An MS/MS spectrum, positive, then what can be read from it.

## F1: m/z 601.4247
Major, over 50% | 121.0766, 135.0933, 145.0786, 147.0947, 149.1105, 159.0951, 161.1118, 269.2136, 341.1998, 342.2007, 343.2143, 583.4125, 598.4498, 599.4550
Losses from the precursor: H2O to 583.4125. Retention time: 8.8 min.

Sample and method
Organism or sample type: Sarcophyton glaucum
Instrument: maXis
Sample metadata: genotype: clade D; latitude and longitude as deposited: 7.21 N, 134.38 E; method: C18 reverse phase, ESI positive, maXis; material: soft coral tissue, dried; extract: dichloromethane-methanol (1:1)
Dataset: Sarcophyton coral samples from Palau
